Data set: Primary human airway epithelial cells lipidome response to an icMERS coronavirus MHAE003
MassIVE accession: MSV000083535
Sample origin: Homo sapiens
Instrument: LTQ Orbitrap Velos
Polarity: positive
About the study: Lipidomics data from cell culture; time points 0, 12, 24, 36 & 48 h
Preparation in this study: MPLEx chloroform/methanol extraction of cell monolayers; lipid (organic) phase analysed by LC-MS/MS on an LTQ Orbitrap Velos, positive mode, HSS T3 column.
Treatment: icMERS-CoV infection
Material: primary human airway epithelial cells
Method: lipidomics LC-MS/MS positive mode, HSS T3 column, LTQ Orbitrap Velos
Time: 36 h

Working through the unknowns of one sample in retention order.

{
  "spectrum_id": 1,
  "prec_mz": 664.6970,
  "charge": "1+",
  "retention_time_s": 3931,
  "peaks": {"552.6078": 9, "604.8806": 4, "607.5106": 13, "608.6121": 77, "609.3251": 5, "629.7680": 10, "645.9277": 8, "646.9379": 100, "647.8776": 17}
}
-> Reads as inorganic or metal-containing ion. A better scan would help confirm this. (p = 0.50)

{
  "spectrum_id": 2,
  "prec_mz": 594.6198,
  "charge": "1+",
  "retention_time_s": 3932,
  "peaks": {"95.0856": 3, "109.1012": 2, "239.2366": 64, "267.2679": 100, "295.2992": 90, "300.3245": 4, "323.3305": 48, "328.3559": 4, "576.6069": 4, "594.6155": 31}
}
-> Reads as inorganic or metal-containing ion. A better scan would help confirm this. (p = 0.78)

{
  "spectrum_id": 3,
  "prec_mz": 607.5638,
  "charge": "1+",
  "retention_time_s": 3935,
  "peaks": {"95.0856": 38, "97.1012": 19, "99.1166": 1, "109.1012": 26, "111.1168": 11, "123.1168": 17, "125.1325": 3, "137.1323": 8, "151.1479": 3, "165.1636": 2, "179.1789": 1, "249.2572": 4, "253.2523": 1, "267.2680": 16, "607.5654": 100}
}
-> Ion formula C39H75O4+; adduct and structure open. Class: Glycerolipids. (p = 1.00).
Assigned peaks: m/z 607.5654 C39H75O4+ (precursor); m/z 267.2680 C18H35O+; m/z 249.2572 C18H33+; m/z 165.1636 C12H21+; m/z 151.1479 C11H19+; m/z 137.1323 C10H17+; m/z 125.1325 C9H17+; m/z 123.1168 C9H15+; m/z 111.1168 C8H15+; m/z 109.1012 C8H13+; m/z 97.1012 C7H13+; m/z 95.0856 C7H11+

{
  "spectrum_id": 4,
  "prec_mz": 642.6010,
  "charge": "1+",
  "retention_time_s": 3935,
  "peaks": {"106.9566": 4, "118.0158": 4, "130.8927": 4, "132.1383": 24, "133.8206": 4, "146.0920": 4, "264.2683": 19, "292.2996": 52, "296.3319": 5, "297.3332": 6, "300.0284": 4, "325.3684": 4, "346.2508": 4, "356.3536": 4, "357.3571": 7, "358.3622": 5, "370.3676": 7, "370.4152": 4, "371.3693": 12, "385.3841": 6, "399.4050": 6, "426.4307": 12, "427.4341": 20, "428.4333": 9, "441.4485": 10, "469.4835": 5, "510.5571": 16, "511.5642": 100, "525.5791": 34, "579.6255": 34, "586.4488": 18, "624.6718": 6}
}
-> Tentative composition C39H80NO5+.

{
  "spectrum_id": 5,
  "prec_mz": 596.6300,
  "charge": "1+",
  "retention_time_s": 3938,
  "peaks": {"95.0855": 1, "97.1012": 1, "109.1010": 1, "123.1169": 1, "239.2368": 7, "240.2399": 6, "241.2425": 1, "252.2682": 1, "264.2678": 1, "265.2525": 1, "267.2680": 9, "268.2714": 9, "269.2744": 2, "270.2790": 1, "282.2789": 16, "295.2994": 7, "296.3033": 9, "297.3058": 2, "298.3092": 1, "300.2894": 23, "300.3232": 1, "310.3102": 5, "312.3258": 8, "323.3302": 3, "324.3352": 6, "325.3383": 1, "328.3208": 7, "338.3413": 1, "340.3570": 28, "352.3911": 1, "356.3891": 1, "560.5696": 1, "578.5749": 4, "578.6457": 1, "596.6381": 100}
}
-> Reads as inorganic or metal-containing ion. A better scan would help confirm this. (p = 0.73)

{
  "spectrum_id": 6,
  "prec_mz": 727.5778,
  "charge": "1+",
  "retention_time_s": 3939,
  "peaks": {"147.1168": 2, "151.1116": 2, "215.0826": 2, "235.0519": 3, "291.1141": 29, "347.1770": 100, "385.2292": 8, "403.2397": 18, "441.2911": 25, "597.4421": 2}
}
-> Ranked ion formulas (unconfirmed): C46H80O4P+ (score 0.11, explains 98%).

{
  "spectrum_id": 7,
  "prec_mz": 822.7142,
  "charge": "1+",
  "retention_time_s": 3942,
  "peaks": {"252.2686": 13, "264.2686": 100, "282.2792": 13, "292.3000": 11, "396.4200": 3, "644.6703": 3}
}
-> Tentatively the lipid HexCer 44:1;O2 (C50H97NO8, [M+H-H2O]+). (p = 0.51).
Assigned peaks: m/z 292.3000 C20H38N+; m/z 282.2792 C18H36NO+; m/z 264.2686 C18H34N+; m/z 252.2686 C17H34N+

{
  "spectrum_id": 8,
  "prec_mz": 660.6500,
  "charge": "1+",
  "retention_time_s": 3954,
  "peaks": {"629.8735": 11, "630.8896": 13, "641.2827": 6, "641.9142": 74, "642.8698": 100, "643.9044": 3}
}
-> Reads as inorganic or metal-containing ion. (p = 0.80)

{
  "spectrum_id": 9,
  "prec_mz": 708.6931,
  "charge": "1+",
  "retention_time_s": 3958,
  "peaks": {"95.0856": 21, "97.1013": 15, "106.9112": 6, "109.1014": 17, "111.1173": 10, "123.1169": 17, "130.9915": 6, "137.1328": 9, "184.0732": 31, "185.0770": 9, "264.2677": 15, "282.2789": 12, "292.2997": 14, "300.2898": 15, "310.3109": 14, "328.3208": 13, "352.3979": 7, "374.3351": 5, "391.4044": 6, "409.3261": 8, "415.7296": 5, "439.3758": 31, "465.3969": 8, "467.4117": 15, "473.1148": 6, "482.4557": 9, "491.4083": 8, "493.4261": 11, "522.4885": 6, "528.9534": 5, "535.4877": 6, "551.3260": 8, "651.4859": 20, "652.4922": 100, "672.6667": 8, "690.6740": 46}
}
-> By mass alone: 137.1328 C10H17+, 123.1169 C9H15+, 111.1173 C8H15+, 109.1014 C8H13+, 97.1013 C7H13+, 95.0856 C7H11+.

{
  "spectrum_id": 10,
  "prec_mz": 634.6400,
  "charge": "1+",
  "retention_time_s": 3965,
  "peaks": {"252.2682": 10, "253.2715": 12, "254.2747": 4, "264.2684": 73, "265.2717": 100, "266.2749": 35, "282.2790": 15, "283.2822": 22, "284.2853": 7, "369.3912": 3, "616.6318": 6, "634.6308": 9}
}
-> Tentative composition C42H82NO2+. The selected precursor is its M+2 isotope peak.

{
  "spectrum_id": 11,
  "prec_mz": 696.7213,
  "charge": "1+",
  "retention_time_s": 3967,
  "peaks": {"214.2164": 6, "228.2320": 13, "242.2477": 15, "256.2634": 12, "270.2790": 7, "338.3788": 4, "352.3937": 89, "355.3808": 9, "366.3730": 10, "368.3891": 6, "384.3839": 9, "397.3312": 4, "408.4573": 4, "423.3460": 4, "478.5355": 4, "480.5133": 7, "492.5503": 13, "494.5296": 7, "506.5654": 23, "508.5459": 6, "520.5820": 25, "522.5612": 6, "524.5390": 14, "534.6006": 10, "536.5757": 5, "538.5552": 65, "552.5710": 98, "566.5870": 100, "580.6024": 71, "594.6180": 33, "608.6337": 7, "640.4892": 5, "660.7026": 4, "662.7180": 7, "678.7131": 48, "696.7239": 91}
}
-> Reads as inorganic or metal-containing ion. (p = 0.80)

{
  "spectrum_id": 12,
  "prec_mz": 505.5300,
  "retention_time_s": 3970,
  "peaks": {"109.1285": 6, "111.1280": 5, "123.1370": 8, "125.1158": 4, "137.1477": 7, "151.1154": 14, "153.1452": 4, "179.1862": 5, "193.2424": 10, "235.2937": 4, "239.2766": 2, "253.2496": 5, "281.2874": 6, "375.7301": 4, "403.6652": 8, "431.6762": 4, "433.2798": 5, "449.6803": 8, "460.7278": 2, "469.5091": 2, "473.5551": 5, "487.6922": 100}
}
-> Ion formula C35H69O+; adduct and structure open. A better scan would help confirm this.

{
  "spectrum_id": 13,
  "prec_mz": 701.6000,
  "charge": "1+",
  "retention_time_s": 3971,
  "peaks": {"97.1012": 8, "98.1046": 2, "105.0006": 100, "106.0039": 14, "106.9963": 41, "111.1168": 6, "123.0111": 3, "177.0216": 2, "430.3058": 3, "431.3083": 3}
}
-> By mass alone: 111.1168 C8H15+, 97.1012 C7H13+.

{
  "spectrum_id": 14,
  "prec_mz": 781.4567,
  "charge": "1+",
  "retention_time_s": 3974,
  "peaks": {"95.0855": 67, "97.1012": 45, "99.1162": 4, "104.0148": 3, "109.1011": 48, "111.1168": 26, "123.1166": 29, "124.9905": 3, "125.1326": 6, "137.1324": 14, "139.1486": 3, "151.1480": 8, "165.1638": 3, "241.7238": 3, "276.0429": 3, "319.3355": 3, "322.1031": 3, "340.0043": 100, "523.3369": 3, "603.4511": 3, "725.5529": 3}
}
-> By mass alone: 151.1480 C11H19+, 137.1324 C10H17+, 125.1326 C9H17+, 123.1166 C9H15+, 111.1168 C8H15+, 109.1011 C8H13+, 97.1012 C7H13+, 95.0855 C7H11+.

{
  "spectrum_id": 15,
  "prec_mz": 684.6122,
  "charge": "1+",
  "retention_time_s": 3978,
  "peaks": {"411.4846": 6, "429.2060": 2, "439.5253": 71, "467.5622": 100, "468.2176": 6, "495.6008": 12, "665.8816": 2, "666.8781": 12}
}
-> Ion formula C41H82NO6+; adduct and structure open. A better scan would help confirm this.

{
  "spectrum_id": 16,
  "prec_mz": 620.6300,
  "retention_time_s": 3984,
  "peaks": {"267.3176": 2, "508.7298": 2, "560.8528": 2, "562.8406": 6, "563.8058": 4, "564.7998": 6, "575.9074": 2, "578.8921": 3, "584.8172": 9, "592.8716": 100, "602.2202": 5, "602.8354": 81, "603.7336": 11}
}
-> Reads as inorganic or metal-containing ion. A better scan would help confirm this. (p = 0.72)
